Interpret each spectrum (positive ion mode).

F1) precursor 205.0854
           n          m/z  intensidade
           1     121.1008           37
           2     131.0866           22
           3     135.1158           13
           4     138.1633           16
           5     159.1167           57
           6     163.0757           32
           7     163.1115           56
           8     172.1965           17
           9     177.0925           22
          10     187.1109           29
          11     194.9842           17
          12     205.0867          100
Ion formula probably C12H13O3+. A better scan would help confirm this. RT 26.2 min.

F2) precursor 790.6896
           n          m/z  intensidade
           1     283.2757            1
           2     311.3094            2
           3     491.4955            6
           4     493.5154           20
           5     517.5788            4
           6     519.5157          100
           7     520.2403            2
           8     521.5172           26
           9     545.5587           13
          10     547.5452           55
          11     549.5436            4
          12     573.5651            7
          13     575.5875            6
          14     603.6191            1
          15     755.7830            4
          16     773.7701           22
Ion formula C49H92NO6+; adduct and structure open. A better scan would help confirm this. RT 26.3 min.

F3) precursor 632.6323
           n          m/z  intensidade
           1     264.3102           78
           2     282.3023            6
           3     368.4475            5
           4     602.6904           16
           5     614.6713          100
Ion formula C42H82NO2+; adduct and structure open. A better scan would help confirm this. Some main peaks are unassigned, so the spectrum may be mixed. RT 25.5 min.

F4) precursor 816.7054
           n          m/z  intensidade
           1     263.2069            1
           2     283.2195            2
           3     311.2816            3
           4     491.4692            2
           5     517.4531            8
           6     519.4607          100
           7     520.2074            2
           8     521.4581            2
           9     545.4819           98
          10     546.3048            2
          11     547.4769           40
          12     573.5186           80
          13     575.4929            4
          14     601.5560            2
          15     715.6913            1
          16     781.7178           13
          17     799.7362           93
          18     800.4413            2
Ion formula probably C51H94NO6+. A better scan would help confirm this. RT 26.2 min.

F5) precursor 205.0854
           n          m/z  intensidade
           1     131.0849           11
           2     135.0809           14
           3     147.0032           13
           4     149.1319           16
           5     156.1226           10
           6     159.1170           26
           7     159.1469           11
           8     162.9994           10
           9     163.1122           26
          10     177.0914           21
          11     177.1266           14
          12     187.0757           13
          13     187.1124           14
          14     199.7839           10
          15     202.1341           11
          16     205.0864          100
Ion formula probably C12H13O3+. A better scan would help confirm this. RT 25.9 min.

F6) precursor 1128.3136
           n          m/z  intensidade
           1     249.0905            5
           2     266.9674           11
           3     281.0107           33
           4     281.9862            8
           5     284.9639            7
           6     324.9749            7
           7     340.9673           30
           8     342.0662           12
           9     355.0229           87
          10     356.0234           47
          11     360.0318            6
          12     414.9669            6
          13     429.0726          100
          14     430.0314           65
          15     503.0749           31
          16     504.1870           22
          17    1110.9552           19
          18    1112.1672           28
Reads as siloxane background ion. A better scan would help confirm this. RT 25.6 min.

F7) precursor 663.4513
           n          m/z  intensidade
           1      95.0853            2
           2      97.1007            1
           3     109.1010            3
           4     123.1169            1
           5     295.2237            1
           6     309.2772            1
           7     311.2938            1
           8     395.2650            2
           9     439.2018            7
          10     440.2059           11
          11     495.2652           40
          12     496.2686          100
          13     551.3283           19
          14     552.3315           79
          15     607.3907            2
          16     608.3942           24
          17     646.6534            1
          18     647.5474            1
Likely Tris(2,4-di-tert-butylphenyl)phosphate, CC(C)(C)c1ccc(OP(=O)(Oc2ccc(C(C)(C)C)cc2C(C)(C)C)Oc2ccc(C(C)(C)C)cc2C(C)(C)C)c(C(C)(C)C)c1 (C42H63O4P, [M+H]+). RT 25.7 min.

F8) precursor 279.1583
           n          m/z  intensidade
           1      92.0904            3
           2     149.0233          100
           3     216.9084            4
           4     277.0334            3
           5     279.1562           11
Likely formula C16H22O4 ([M+H]+, ion C16H23O4+). RT 25.7 min.
Possible structures for C16H22O4 [M+H]+ (probability): Diisobutyl phthalate, CC(C)COC(=O)c1ccccc1C(=O)OCC(C)C, p=0.27 | Dibutyl phthalate, CCCCOC(=O)c1ccccc1C(=O)OCCCC, p=0.08 | Octyl hydrogen phthalate, CCCCCCCCOC(=O)c1ccccc1C(=O)O, p=0.07 | not listed, p=0.58
Annotated peaks: 149.0233 = C8H5O3+ (C8H18O lost) | 279.1562 = precursor

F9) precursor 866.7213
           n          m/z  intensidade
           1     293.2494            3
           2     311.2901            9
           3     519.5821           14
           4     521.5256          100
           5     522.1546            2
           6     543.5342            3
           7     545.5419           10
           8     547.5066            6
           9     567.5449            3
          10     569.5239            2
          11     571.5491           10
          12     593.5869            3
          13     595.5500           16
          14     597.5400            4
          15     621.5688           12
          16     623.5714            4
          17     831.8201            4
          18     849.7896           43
Ion formula C55H96NO6+; adduct and structure open. A better scan would help confirm this. RT 26.4 min.

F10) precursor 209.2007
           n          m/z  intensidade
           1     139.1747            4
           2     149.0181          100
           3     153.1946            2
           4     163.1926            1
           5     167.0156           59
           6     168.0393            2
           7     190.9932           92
Ion formula C13H25N2+; adduct and structure open. A better scan would help confirm this. Some main peaks are unassigned, so the spectrum may be mixed. RT 25.5 min.

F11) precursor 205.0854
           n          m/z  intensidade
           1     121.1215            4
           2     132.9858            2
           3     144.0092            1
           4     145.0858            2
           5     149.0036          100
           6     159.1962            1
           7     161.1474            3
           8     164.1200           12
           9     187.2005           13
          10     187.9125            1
Ion formula probably C12H13O3+. A better scan would help confirm this. Some main peaks are unassigned, so the spectrum may be mixed. RT 26.3 min.

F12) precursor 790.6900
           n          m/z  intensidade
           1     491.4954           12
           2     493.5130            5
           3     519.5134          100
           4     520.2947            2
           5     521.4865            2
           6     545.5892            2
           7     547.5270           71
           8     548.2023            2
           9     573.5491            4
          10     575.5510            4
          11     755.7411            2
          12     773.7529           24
Ion formula C49H92NO6+; adduct and structure open. A better scan would help confirm this. RT 26.1 min.

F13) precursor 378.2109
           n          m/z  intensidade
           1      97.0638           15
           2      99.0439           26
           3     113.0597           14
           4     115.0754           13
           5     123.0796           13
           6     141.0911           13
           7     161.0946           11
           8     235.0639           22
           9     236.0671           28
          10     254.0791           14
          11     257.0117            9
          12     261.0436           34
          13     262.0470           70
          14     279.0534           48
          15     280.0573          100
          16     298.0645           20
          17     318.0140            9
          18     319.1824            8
Fragments with one fitting formula: 141.0911 C8H13O2+, 115.0754 C6H11O2+, 113.0597 C6H9O2+, 99.0439 C5H7O2+. No formula scored well. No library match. RT 25.6 min.

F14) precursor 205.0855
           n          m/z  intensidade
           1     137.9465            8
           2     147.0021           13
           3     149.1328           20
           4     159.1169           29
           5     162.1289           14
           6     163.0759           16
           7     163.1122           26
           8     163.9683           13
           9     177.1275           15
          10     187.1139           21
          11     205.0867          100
Ion formula probably C12H13O3+. A better scan would help confirm this. RT 25.7 min.

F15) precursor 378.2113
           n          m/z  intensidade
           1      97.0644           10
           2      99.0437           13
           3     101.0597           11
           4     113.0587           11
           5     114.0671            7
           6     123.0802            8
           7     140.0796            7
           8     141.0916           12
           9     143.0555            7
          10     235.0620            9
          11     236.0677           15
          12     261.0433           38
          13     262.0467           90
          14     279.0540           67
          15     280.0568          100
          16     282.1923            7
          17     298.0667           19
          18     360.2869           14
Fragments with one fitting formula: 141.0916 C8H13O2+, 123.0802 C8H11O+, 101.0597 C5H9O2+, 99.0437 C5H7O2+. No formula scored well. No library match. RT 26.1 min.

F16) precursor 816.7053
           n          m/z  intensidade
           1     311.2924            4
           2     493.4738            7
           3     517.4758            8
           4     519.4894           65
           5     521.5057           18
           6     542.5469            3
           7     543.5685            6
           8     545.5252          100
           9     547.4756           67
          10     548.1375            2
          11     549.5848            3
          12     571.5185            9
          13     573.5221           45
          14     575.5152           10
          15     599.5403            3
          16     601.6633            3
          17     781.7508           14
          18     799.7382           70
Ion formula probably C51H94NO6+. RT 26.4 min.

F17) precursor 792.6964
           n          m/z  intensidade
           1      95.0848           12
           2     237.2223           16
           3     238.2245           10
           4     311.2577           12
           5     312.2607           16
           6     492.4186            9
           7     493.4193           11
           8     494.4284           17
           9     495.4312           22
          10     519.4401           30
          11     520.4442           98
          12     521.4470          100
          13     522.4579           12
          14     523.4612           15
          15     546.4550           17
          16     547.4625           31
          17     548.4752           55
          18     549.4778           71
Ion formula probably C49H92NO6+. What was isolated is the M+2 isotope of that ion. RT 26.3 min.

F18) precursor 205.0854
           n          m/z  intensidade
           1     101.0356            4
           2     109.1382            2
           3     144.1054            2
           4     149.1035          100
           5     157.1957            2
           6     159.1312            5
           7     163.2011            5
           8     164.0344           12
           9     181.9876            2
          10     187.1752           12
Ion formula probably C12H13O3+. A better scan would help confirm this. Some main peaks are unassigned, so the spectrum may be mixed. RT 26.1 min.

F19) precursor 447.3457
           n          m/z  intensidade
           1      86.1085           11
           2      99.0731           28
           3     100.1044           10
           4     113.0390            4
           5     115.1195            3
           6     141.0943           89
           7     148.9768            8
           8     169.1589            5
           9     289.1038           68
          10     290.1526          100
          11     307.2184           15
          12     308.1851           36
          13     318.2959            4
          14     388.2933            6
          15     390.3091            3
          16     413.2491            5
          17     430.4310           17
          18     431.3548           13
Ion formula probably C28H47O4+. Some main peaks are unassigned, so the spectrum may be mixed. RT 26.2 min.

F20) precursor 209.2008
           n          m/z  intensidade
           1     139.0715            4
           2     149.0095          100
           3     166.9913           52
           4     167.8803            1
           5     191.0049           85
Reads as siloxane background ion. A better scan would help confirm this. RT 26.2 min.

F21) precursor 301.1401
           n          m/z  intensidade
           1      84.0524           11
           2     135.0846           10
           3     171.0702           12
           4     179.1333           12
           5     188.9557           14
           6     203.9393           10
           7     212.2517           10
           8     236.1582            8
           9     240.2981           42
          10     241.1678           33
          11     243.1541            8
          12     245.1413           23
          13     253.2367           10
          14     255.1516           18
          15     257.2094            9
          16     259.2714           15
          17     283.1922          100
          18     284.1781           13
Ion formula probably C16H22NaO4+. A better scan would help confirm this. RT 25.8 min.

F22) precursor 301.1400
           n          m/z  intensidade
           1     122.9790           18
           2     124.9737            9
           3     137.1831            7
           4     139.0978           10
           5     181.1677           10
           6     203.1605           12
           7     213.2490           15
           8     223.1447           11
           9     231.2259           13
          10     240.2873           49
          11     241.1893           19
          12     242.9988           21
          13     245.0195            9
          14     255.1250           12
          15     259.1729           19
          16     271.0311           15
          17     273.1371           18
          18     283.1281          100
Ion formula probably C16H22NaO4+. A better scan would help confirm this. RT 26.3 min.

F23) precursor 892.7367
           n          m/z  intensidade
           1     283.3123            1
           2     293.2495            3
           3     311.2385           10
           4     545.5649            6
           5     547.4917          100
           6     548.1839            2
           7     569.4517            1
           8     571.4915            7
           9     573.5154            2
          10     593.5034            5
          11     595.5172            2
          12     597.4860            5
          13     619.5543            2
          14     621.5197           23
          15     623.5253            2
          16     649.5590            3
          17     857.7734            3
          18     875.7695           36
Likely formula C57H94O6 ([M+NH4]+, ion C57H98NO6+). A better scan would help confirm this. RT 26.4 min.
Annotated peaks: 545.5649 = C38H73O+ | 547.4917 = C32H67O6+ | 571.4915 = C34H67O6+ | 597.4860 = C39H65O4+

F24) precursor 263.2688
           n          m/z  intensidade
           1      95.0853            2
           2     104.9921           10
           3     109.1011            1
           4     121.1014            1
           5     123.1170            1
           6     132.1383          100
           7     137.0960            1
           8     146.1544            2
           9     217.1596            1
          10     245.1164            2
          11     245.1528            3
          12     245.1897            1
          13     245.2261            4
Ion formula probably C14H35N2O2+. RT 26.2 min.
Annotated peaks: 132.1383 = C7H18NO+ (C7H17NO lost)

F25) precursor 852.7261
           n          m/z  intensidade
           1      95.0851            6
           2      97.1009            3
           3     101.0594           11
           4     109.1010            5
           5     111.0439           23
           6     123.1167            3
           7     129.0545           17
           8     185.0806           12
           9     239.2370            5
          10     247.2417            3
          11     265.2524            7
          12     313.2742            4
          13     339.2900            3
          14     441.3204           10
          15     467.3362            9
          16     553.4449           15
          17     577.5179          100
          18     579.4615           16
Ion formula probably C51H98NO8+. RT 25.8 min.
Annotated peaks: 95.0851 = C7H11+ | 101.0594 = C5H9O2+ | 109.1010 = C8H13+ | 111.0439 = C6H7O2+ | 129.0545 = C6H9O3+ | 185.0806 = C9H13O4+ | 239.2370 = C16H31O+ | 265.2524 = C18H33O+ | 313.2742 = C19H37O3+ | 441.3204 = C25H45O6+ | 467.3362 = C27H47O6+ | 553.4449 = C33H61O6+ | 577.5179 = C37H69O4+ | 579.4615 = C35H63O6+

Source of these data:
Organism or sample type: Homo sapiens
Instrument: LTQ Orbitrap Velos
Method: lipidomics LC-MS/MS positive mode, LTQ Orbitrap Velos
Extract: chloroform/methanol lipid phase (MPLEx)
Time: 0 h
Material: hepatocarcinoma cell line cells
Treatment: Ebola virus infection
Project: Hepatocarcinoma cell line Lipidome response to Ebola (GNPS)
Keywords: omics, lipidomics, Ebola
